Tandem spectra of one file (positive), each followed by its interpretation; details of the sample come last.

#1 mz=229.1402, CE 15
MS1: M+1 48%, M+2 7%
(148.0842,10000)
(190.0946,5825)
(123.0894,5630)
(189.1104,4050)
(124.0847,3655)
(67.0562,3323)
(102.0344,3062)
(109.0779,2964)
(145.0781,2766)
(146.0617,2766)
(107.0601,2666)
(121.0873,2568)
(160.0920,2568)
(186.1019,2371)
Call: Formula: undetermined. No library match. It comes off at 13.3 min.

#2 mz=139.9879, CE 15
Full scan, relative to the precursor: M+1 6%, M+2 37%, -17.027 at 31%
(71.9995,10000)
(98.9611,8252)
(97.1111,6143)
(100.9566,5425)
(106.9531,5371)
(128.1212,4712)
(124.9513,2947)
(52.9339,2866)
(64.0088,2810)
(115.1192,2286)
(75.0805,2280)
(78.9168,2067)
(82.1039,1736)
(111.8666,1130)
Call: Likely inorganic or metal-containing ion. This scan alone may not settle the call. It comes off at 13.5 min.

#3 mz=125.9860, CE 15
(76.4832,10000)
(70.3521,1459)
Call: Likely inorganic or metal-containing ion. This scan alone may not settle the call. The spectrum may be mixed. It comes off at 13.6 min.

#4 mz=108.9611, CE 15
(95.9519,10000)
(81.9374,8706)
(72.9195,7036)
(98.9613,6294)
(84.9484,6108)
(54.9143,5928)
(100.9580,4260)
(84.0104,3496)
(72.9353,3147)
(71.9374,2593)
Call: Likely inorganic or metal-containing ion. This scan alone may not settle the call. The spectrum may be mixed. It comes off at 13.6 min.

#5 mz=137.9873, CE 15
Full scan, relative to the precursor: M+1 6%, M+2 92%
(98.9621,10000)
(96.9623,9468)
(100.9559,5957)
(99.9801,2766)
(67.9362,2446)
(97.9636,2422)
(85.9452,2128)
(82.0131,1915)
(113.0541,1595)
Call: Likely inorganic or metal-containing ion. This scan alone may not settle the call. It comes off at 13.7 min.

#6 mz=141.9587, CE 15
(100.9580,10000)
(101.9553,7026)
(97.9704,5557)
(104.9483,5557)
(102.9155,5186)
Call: Likely inorganic or metal-containing ion. This scan alone may not settle the call. It comes off at 13.7 min.

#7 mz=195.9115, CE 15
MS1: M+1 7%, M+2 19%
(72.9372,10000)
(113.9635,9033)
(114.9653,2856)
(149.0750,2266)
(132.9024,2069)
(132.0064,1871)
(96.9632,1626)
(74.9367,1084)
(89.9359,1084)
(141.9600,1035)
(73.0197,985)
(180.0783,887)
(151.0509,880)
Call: Likely inorganic or metal-containing ion. This scan alone may not settle the call. It comes off at 13.7 min.

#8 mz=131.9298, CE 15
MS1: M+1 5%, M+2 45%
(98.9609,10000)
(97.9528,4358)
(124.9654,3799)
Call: Likely inorganic or metal-containing ion. It comes off at 13.8 min.

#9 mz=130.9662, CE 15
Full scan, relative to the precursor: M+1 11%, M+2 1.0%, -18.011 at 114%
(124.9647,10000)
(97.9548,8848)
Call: Likely inorganic or metal-containing ion. This scan alone may not settle the call. It comes off at 13.9 min.

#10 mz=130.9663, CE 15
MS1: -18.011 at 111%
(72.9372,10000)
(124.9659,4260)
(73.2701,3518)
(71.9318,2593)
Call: Likely inorganic or metal-containing ion. This scan alone may not settle the call. It comes off at 14.0 min.

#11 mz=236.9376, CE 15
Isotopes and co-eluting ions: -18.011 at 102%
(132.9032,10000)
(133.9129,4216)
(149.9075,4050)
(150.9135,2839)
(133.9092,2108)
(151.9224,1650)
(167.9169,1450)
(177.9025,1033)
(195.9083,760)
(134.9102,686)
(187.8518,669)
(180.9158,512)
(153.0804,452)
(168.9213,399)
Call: Likely inorganic or metal-containing ion. It comes off at 14.1 min.

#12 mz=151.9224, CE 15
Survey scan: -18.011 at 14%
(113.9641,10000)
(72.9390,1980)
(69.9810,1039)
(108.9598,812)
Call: Likely inorganic or metal-containing ion. This scan alone may not settle the call. It comes off at 14.1 min.

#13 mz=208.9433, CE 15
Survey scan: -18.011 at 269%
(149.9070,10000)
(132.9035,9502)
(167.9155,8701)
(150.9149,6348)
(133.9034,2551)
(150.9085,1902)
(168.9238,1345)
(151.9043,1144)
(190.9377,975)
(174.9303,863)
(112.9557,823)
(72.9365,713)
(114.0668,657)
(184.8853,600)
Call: Likely inorganic or metal-containing ion. It comes off at 14.1 min.

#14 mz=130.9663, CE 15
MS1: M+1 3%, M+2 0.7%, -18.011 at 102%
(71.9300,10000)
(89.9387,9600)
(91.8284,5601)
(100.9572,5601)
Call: Likely inorganic or metal-containing ion. This scan alone may not settle the call. It comes off at 14.2 min.

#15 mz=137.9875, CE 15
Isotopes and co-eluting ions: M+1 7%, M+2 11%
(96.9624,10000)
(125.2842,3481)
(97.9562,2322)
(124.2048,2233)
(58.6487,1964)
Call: Likely inorganic or metal-containing ion. This scan alone may not settle the call. It comes off at 14.2 min.

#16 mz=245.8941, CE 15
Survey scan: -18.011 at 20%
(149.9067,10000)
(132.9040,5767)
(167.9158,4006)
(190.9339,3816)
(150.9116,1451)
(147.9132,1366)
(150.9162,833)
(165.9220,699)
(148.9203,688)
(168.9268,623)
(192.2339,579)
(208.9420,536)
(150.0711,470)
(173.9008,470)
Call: Likely inorganic or metal-containing ion. It comes off at 14.2 min.

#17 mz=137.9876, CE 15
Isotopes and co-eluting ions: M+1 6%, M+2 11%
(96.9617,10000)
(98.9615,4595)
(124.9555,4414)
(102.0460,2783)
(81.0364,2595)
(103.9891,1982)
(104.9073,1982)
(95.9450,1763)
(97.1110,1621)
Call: Likely inorganic or metal-containing ion. This scan alone may not settle the call. It comes off at 14.3 min.

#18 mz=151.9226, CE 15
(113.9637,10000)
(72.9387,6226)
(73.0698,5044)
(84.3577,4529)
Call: Likely inorganic or metal-containing ion. This scan alone may not settle the call. It comes off at 14.5 min.

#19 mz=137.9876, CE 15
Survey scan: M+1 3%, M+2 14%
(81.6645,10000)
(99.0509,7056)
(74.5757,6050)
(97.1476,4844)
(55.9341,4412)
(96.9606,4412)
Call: Likely inorganic or metal-containing ion. This scan alone may not settle the call. It comes off at 14.6 min.

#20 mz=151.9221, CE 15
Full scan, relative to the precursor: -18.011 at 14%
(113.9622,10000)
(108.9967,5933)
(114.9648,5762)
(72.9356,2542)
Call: Likely inorganic or metal-containing ion. This scan alone may not settle the call. It comes off at 14.6 min.

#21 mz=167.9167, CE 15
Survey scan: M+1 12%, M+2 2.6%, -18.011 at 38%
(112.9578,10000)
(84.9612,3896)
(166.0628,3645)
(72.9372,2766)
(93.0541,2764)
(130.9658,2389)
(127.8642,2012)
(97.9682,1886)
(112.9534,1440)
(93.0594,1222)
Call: Likely inorganic or metal-containing ion. This scan alone may not settle the call. It comes off at 14.7 min.

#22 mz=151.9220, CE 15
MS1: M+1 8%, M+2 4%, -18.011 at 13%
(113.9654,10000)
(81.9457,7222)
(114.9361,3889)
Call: Likely inorganic or metal-containing ion. This scan alone may not settle the call. It comes off at 14.8 min.

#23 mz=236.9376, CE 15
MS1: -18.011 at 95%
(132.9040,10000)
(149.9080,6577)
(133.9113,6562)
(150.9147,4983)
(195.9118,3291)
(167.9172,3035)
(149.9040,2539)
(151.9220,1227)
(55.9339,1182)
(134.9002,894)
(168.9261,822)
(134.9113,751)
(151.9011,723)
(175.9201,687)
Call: Likely inorganic or metal-containing ion. It comes off at 14.8 min.

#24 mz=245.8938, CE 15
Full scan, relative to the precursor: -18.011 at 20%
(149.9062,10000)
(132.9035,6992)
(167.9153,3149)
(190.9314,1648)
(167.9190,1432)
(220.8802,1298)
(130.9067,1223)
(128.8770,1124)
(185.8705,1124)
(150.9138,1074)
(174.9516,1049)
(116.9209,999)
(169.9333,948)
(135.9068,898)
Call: Likely inorganic or metal-containing ion. This scan alone may not settle the call. It comes off at 14.9 min.

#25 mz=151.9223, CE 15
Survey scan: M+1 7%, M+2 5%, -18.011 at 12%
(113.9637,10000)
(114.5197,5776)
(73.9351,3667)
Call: Likely inorganic or metal-containing ion. This scan alone may not settle the call. It comes off at 14.9 min.

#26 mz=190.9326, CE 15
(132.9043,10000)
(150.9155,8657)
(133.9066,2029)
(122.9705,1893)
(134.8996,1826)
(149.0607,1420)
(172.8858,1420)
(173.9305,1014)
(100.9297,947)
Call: Likely inorganic or metal-containing ion. This scan alone may not settle the call. It comes off at 14.9 min.

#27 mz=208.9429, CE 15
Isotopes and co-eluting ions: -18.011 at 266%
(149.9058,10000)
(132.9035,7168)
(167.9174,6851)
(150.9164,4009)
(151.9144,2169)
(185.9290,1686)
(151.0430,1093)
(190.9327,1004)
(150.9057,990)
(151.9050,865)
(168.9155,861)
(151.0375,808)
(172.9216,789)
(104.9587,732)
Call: Likely inorganic or metal-containing ion. It comes off at 14.9 min.

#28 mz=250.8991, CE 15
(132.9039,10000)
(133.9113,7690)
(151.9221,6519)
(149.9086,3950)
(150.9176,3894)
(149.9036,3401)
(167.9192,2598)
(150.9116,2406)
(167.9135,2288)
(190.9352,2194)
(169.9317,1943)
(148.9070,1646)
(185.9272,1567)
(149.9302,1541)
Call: Likely inorganic or metal-containing ion. This scan alone may not settle the call. It comes off at 15.0 min.

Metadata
Instrument: Waters SYNAPT G2-S
